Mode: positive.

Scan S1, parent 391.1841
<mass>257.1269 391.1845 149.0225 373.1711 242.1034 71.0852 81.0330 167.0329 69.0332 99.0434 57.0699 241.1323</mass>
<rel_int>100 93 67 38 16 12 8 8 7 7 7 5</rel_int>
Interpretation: C20H27N2O6+; most likely C20H26N2O6 as [M+H]+. No structure assigned. Confidence 0.76. Retention 5.9 min.
Peaks:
391.1845: precursor
257.1269: C15H17N2O2+
242.1034: C14H14N2O2+•
241.1323: C15H17N2O+
167.0329: C8H7O4+
149.0225: C8H5O3+
99.0434: C5H7O2+
81.0330: C5H5O+
71.0852: C5H11+
69.0332: C4H5O+
57.0699: C4H9+

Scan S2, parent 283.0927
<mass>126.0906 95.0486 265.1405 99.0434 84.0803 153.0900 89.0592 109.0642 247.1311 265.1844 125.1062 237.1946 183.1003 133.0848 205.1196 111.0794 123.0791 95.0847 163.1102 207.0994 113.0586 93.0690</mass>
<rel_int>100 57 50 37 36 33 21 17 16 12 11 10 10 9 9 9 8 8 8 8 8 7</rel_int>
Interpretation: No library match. Formula: undetermined. By mass alone: 133.0848 C6H13O3+, 126.0906 C7H12NO+, 125.1062 C7H13N2+, 113.0586 C6H9O2+, 111.0794 C7H11O+, 109.0642 C7H9O+, 99.0434 C5H7O2+, 95.0847 C7H11+, 95.0486 C6H7O+, 93.0690 C7H9+, 89.0592 C4H9O2+, 84.0803 C5H10N+. Retention 4.1 min.

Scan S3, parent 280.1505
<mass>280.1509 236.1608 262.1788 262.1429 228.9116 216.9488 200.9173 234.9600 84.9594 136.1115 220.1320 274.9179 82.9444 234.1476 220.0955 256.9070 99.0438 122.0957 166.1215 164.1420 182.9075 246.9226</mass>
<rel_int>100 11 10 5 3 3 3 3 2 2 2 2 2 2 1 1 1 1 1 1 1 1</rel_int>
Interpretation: The ion is C13H23NNaO4+. This ion alone may not settle the call. Retention 4.9 min.

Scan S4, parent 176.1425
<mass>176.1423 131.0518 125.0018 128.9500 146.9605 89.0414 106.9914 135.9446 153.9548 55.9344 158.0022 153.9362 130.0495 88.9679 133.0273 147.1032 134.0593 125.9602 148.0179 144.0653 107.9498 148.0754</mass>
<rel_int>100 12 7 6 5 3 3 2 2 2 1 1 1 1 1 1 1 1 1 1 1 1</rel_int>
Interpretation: Best ion formula, uncertain: C12H18N+. Possibly formed in the source. Retention 3.5 min.

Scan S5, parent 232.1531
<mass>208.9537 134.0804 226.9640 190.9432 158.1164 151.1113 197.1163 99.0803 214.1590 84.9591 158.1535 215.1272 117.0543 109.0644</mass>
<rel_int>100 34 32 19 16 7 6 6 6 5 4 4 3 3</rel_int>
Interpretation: Best ion formula, uncertain: C11H22NO4+. Retention 4.3 min.

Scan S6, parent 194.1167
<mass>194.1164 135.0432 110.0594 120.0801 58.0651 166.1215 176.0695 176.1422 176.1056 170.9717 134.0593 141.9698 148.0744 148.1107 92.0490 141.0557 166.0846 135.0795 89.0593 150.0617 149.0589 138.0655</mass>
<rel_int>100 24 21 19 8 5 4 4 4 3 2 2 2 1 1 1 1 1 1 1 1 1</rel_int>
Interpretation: C11H16NO2+; most likely C11H15NO2 as [M+H]+. No structure assigned. Confidence 0.72. Retention 3.9 min.
Peaks:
194.1164: precursor
176.1056: C11H14NO+ (loss of H2O)
166.1215: C10H16NO+ (loss of CO)
166.0846: C9H12NO2+ (loss of C2H4)
149.0589: C9H9O2+ (loss of C2H7N)
148.1107: C10H14N+ (loss of CH2O2)
148.0744: C9H10NO+ (loss of C2H6O)
135.0795: C9H11O+ (loss of C2H5NO)
135.0432: C8H7O2+ (loss of C3H9N)
134.0593: C8H8NO+ (loss of C3H8O)
120.0801: C8H10N+ (loss of C3H6O2)
110.0594: C6H8NO+ (loss of C5H8O)
92.0490: C6H6N+
58.0651: C3H8N+

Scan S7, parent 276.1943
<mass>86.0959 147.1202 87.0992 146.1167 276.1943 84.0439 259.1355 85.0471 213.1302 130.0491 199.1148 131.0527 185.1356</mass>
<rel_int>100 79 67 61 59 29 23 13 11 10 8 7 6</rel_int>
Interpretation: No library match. Formula: undetermined. By mass alone: 146.1167 C7H16NO2+, 86.0959 C5H12N+, 84.0439 C4H6NO+. Retention 3.7 min.

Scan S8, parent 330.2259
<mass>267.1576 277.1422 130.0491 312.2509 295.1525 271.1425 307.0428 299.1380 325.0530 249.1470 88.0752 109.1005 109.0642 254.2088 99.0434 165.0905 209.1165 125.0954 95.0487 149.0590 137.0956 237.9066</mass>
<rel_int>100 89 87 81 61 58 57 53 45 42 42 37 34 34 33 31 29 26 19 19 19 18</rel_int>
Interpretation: Best ion formula, uncertain: C17H32NO5+. Confidence 0.65. Retention 4.9 min.
Peaks:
267.1576: C15H23O4+ (loss of C2H9NO)
249.1470: C15H21O3+ (loss of C2H11NO2)
165.0905: C10H13O2+
149.0590: C9H9O2+
137.0956: C9H13O+
130.0491: C5H8NO3+
125.0954: C8H13O+
109.1005: C8H13+
109.0642: C7H9O+
99.0434: C5H7O2+
95.0487: C6H7O+
88.0752: C4H10NO+

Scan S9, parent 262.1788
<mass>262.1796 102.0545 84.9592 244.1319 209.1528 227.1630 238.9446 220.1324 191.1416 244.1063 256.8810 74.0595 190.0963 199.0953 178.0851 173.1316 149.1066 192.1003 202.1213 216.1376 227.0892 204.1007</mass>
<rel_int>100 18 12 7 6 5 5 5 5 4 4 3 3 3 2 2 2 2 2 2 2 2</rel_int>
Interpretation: Best ion formula, uncertain: C16H24NO2+. Confidence 0.86. Retention 3.0 min.
Peaks:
262.1796: precursor
220.1324: C13H18NO2+ (loss of C3H6)
216.1376: C14H18NO+ (loss of C2H6O)
209.1528: C13H21O2+ (loss of C3H3N)
204.1007: C12H14NO2+ (loss of C4H10)
202.1213: C13H16NO+ (loss of C3H8O)
192.1003: C11H14NO2+ (loss of C5H10)
191.1416: C13H19O+ (loss of C3H5NO)
178.0851: C10H12NO2+ (loss of C6H12)
173.1316: C13H17+ (loss of C3H7NO2)
102.0545: C4H8NO2+
74.0595: C3H8NO+

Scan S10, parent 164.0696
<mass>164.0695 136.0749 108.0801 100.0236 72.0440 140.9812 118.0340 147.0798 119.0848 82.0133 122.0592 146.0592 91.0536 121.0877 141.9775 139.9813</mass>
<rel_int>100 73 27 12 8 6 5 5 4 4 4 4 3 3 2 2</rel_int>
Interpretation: The ion is C9H10NO2+. A better scan would help confirm this. Confidence 0.98. Retention 4.2 min.
Peaks:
164.0695: precursor
146.0592: C9H8NO+ (loss of H2O)
136.0749: C8H10NO+ (loss of CO)
122.0592: C7H8NO+ (loss of C2H2O)
108.0801: C7H10N+ (loss of C2O2)
72.0440: C3H6NO+ (loss of C6H4O)

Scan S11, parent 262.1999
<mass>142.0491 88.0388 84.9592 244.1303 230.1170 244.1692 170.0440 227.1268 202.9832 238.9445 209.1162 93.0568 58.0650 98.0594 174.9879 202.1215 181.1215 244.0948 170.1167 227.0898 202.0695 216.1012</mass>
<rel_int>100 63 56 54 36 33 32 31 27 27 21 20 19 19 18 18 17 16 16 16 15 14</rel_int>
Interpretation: Best ion formula, uncertain: C13H28NO4+. The call may need more than this one scan. Retention 3.8 min.

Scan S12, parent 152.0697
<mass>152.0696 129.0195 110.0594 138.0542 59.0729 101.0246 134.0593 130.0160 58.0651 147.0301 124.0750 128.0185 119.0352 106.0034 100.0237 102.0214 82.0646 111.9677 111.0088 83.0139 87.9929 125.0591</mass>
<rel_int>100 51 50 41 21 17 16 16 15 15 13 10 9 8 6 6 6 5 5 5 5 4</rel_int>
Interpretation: C8H10NO2+; most likely C8H9NO2 as [M+H]+. No structure assigned. Confidence 0.92. Retention 3.8 min.
Peaks:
152.0696: precursor
138.0542: C7H8NO2+ (loss of CH2)
134.0593: C8H8NO+ (loss of H2O)
125.0591: C7H9O2+ (loss of HCN)
124.0750: C7H10NO+ (loss of CO)
119.0352: C7H5NO+•
110.0594: C6H8NO+ (loss of C2H2O)
82.0646: C5H8N+ (loss of C3H2O2)
Structure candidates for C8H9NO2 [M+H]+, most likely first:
Acetaminophen, CC(=O)Nc1ccc(O)cc1 13%
1,5,6,7-tetrahydrocyclopenta[b]pyridine-2,4-dione, O=C1CC(=O)C2=C(CCC2)N1 4%
something else 83%

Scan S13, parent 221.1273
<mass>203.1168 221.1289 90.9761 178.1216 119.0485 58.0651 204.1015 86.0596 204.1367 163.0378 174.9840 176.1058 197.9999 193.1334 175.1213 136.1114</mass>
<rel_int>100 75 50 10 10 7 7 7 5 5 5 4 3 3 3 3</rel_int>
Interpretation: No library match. Formula: undetermined. Losses from the precursor: H2O to 203.1168. By mass alone: 86.0596 C4H8NO+, 58.0651 C3H8N+. Retention 3.0 min.

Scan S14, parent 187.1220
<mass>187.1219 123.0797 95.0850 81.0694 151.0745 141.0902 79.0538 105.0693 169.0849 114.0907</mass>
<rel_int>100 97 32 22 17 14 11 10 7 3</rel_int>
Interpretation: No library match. Formula: undetermined. By mass alone: 105.0693 C8H9+, 81.0694 C6H9+, 79.0538 C6H7+. Retention 3.7 min.

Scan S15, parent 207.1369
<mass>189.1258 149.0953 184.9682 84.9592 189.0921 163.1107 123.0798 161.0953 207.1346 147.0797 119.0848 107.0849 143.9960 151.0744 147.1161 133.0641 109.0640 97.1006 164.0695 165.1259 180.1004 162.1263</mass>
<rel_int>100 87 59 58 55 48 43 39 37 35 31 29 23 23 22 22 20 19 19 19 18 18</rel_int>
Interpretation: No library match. Formula: undetermined. Losses from the precursor: H2O to 189.1258, C2H6O to 161.0953, C4H8 to 151.0744, C2H4O2 to 147.1161. By mass alone: 163.1107 C11H15O+, 162.1263 C11H16N+, 151.0744 C9H11O2+, 149.0953 C10H13O+, 147.1161 C11H15+, 123.0798 C8H11O+, 119.0848 C9H11+, 109.0640 C7H9O+, 107.0849 C8H11+, 97.1006 C7H13+. Retention 3.9 min.

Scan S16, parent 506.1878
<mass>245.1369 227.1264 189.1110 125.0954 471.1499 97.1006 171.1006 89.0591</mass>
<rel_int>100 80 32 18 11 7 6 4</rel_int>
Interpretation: Tentatively the lipid SQMG 9:1;O2 (C18H32O13S, [M+NH4]+). Confidence 0.57. Retention 3.6 min.
Peaks:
471.1499: C18H31O12S+ (loss of H2O + NH3)
245.1369: C12H21O5+
227.1264: C12H19O4+
189.1110: C9H17O4+
171.1006: C9H15O3+
125.0954: C8H13O+
97.1006: C7H13+

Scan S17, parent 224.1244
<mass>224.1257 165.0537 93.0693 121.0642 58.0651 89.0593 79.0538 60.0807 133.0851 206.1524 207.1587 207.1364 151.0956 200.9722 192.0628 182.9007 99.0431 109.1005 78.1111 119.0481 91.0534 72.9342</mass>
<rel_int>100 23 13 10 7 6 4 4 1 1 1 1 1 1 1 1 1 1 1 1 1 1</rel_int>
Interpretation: C10H19NNaO3+; most likely C10H19NO3 as [M+Na]+. No structure assigned. This ion alone may not settle the call. Confidence 0.70. Retention 5.3 min.
Peaks:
224.1257: precursor
133.0851: C6H13O3+ (loss of C4H6NNa)
121.0642: C8H9O+
93.0693: C7H9+
89.0593: C4H9O2+
79.0538: C6H7+
60.0807: C3H10N+
58.0651: C3H8N+

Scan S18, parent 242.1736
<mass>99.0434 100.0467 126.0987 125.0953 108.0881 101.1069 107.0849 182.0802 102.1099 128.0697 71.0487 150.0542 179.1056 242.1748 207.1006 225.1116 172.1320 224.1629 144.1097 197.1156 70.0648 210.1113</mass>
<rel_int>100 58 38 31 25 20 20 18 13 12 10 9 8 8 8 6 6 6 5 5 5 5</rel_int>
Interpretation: Best ion formula, uncertain: C13H24NO3+. Confidence 0.65. Retention 4.2 min.
Peaks:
242.1748: precursor
224.1629: C13H22NO2+ (loss of H2O)
197.1156: C11H17O3+ (loss of C2H7N)
179.1056: C11H15O2+ (loss of C2H9NO)
172.1320: C9H18NO2+ (loss of C4H6O)
128.0697: C6H10NO2+
125.0953: C8H13O+
107.0849: C8H11+
99.0434: C5H7O2+
71.0487: C4H7O+
70.0648: C4H8N+

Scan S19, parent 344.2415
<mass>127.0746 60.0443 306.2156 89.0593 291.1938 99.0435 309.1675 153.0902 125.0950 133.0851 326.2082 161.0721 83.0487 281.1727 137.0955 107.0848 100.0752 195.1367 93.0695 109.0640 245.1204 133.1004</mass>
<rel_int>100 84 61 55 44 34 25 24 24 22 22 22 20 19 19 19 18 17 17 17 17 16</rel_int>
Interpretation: Best ion formula, uncertain: C18H34NO5+. Confidence 0.77. Retention 5.7 min.
Peaks:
291.1938: C18H27O3+ (loss of 2 H2O + NH3)
281.1727: C16H25O4+ (loss of C2H9NO)
195.1367: C12H19O2+
153.0902: C9H13O2+
137.0955: C9H13O+
133.1004: C10H13+
127.0746: C7H11O2+
125.0950: C8H13O+
109.0640: C7H9O+
107.0848: C8H11+
99.0435: C5H7O2+
93.0695: C7H9+
83.0487: C5H7O+

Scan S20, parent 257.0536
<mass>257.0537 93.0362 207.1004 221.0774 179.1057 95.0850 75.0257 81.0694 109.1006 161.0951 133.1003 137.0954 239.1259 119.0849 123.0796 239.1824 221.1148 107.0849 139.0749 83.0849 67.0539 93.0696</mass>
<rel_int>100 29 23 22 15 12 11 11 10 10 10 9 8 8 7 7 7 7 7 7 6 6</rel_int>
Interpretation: C10H15ClNaO4+; most likely C10H15ClO4 as [M+Na]+. No structure assigned. This ion alone may not settle the call. Confidence 0.89. Retention 5.9 min.
Peaks:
257.0537: precursor
221.0774: C10H14NaO4+ (loss of HCl)
139.0749: C8H11O2+
137.0954: C9H13O+
123.0796: C8H11O+
119.0849: C9H11+
109.1006: C8H13+
107.0849: C8H11+
95.0850: C7H11+
93.0696: C7H9+
83.0849: C6H11+
81.0694: C6H9+
67.0539: C5H7+

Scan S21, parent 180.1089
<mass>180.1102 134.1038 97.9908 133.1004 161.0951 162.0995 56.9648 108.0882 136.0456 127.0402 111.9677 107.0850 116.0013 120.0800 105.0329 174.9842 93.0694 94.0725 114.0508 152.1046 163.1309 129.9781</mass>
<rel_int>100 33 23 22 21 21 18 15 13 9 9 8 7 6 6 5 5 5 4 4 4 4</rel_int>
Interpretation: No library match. Formula: undetermined. Losses from the precursor: H2O to 162.0995, CH2O2 to 134.1038. Retention 4.6 min.

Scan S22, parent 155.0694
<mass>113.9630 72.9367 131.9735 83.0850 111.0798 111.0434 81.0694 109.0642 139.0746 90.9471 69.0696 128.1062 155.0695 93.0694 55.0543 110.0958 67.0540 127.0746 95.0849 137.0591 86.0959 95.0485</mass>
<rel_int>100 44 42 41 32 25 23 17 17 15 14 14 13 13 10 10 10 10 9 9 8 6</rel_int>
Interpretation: The ion is C8H11O3+. Some main peaks are unassigned, so the spectrum may be mixed. Retention 4.3 min.

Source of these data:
Listed for the study as a whole: environmental samples, Synechococcus
MS platform: Q Exactive Plus
Preparation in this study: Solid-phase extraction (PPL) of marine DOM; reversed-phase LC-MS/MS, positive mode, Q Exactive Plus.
Method: positive mode MS2, Q Exactive Plus
Material: algal extract
Title: DOM Inter-Laboratory-LCMS-2021-Lab030
